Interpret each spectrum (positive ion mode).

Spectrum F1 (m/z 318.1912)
{"peaks": [[219.175, 100], [157.087, 29, "C8H13O3+"], [137.097, 28], [123.081, 58], [121.102, 32], [115.076, 36, "C6H11O2+"], [113.060, 65, "C6H9O2+"], [111.081, 30, "C7H11O+"], [109.102, 35, "C8H13+"], [109.066, 37, "C7H9O+"], [101.060, 51, "C5H9O2+"], [99.045, 76, "C5H7O2+"], [97.066, 75, "C6H9O+"], [95.086, 47, "C7H11+"]]}
Result: Ion C15H28NO6+, likely [M+NH4]+ of C15H24O6; structure open. RT = 811 s

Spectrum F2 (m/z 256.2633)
{"peaks": [[256.264, 100, "C16H34NO+ (precursor)"], [193.123, 7], [137.097, 11], [123.081, 11], [121.102, 8], [113.060, 8], [111.081, 12, "C7H11O+"], [111.045, 20], [109.102, 9, "C8H13+"], [107.086, 6, "C8H11+"], [97.066, 9, "C6H9O+"], [95.086, 11, "C7H11+"], [88.077, 10, "C4H10NO+"], [57.071, 7, "C4H9+"]]}
Result: Ion C16H34NO+, likely [M+H]+ of C16H33NO; structure open. RT = 814 s.
Ranked candidates for C16H33NO [M+H]+: 16% Palmitamide, CCCCCCCCCCCCCCCC(N)=O | 84% not listed

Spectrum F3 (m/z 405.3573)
{"peaks": [[212.119, 65], [123.118, 25], [123.081, 45], [121.102, 26], [113.061, 24, "C6H9O2+"], [109.102, 36, "C8H13+"], [99.045, 30, "C5H7O2+"], [97.066, 44, "C6H9O+"], [95.086, 29, "C7H11+"], [85.102, 55, "C6H13+"], [71.087, 91, "C5H11+"], [69.071, 31, "C5H9+"], [59.050, 49, "C3H7O+"], [57.071, 100, "C4H9+"]]}
Result: Tentative composition C23H49O5+. Another ion of the same compound would help confirm this. RT = 814 s

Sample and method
Source given for the study: environmental samples
Preparation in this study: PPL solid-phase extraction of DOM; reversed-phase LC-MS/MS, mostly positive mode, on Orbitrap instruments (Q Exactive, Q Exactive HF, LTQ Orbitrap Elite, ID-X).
Method: laboratory 12
Material: algae extract
Extract: PPL solid-phase extraction
Dataset: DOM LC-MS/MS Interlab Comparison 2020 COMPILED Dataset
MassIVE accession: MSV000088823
